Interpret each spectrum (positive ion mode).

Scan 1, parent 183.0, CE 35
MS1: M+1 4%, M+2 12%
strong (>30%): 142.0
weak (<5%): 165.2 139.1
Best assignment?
Likely inorganic or metal-containing ion. This scan alone may not settle the call. RT 4.1 min.

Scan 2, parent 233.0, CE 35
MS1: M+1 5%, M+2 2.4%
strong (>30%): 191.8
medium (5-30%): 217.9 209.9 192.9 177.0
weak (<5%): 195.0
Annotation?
Likely inorganic or metal-containing ion. This scan alone may not settle the call. RT 4.0 min.

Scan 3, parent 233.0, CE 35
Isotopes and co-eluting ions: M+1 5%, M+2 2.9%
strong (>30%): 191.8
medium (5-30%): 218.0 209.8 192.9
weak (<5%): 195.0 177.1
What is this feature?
Likely inorganic or metal-containing ion. This scan alone may not settle the call. RT 4.3 min.

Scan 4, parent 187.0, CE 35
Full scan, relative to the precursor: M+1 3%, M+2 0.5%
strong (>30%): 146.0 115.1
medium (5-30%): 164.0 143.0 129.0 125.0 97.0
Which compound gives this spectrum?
Likely inorganic or metal-containing ion. This scan alone may not settle the call. RT 4.0 min.

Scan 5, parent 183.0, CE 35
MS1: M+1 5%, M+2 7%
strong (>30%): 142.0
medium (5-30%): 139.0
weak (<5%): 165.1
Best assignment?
Likely inorganic or metal-containing ion. This scan alone may not settle the call. RT 4.0 min.

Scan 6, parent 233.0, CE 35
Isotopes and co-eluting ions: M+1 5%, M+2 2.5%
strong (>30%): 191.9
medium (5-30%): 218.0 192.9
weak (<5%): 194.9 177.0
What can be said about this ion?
Likely inorganic or metal-containing ion. This scan alone may not settle the call. RT 4.1 min.

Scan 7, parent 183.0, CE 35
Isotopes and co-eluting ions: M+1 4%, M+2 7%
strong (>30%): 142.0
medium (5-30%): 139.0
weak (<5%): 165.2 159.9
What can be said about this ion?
Likely inorganic or metal-containing ion. This scan alone may not settle the call. RT 4.2 min.

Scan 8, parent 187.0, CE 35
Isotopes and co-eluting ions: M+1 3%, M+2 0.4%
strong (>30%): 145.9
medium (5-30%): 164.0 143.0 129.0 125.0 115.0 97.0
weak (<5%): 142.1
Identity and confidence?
Likely inorganic or metal-containing ion. This scan alone may not settle the call. RT 4.0 min.

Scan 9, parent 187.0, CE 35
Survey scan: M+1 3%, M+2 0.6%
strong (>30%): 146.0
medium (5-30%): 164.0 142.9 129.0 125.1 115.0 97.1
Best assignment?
Likely inorganic or metal-containing ion. This scan alone may not settle the call. RT 4.3 min.

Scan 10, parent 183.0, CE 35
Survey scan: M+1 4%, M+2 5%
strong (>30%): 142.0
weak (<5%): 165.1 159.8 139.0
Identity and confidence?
Likely inorganic or metal-containing ion. RT 4.2 min.

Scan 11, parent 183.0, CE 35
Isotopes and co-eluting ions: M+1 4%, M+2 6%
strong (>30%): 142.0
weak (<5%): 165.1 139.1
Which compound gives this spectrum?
Likely inorganic or metal-containing ion. This scan alone may not settle the call. RT 4.1 min.

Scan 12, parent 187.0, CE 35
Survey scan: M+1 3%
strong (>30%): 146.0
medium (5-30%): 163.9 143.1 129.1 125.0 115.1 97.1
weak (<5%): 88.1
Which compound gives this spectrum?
Likely inorganic or metal-containing ion. This scan alone may not settle the call. RT 4.3 min.

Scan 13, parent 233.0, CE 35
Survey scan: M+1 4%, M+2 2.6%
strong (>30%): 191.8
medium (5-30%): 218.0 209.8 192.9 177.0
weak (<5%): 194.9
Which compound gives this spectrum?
Likely inorganic or metal-containing ion. This scan alone may not settle the call. RT 4.3 min.

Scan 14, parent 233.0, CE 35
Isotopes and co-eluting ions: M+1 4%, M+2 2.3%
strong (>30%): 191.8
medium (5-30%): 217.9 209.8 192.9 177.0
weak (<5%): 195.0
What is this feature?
Likely inorganic or metal-containing ion. RT 4.3 min.

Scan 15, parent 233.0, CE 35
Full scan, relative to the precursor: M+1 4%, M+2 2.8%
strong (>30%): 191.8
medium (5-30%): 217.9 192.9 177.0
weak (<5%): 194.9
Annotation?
Likely inorganic or metal-containing ion. RT 4.2 min.

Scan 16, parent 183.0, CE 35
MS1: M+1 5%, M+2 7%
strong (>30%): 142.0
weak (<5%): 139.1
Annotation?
Likely inorganic or metal-containing ion. This scan alone may not settle the call. RT 4.4 min.

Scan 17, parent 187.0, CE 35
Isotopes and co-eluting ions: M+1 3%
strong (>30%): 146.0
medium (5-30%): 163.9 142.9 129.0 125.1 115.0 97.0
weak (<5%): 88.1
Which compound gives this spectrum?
Likely inorganic or metal-containing ion. This scan alone may not settle the call. RT 4.2 min.

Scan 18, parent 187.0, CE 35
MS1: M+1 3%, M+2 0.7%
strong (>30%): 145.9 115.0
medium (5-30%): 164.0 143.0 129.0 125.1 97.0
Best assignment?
Likely inorganic or metal-containing ion. This scan alone may not settle the call. RT 4.3 min.

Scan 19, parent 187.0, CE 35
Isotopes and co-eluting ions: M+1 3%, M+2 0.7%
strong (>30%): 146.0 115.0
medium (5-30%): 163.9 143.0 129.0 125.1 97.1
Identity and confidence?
Likely inorganic or metal-containing ion. This scan alone may not settle the call. RT 4.1 min.

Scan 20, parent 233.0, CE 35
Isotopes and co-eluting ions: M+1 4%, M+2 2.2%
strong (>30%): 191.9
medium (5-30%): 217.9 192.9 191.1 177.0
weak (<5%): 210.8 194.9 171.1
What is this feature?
Likely inorganic or metal-containing ion. RT 4.1 min.

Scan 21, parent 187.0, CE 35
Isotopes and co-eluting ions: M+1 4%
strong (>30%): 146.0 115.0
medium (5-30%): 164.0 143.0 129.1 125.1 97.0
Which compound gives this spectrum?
Likely inorganic or metal-containing ion. This scan alone may not settle the call. RT 4.2 min.

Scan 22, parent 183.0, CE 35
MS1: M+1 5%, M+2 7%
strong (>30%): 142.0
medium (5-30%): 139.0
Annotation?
Likely inorganic or metal-containing ion. RT 4.0 min.

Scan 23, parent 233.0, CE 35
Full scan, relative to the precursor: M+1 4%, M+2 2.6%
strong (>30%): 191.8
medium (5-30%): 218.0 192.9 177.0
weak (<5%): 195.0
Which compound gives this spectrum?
Likely inorganic or metal-containing ion. RT 4.2 min.

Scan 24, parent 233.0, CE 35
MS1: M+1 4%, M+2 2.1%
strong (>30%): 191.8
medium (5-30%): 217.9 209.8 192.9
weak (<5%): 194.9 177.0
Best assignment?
Likely inorganic or metal-containing ion. This scan alone may not settle the call. RT 3.9 min.

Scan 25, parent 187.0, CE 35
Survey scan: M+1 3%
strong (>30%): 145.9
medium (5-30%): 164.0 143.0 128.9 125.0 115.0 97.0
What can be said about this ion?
Likely inorganic or metal-containing ion. This scan alone may not settle the call. RT 4.1 min.

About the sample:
Listed for the study as a whole: Physcomitrium patens, blank sample
Acquired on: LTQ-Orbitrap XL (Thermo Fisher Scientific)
Run details: strain: Gransden; organism: Physcomitrium patens; treatment: control; tissue: gametophore
Data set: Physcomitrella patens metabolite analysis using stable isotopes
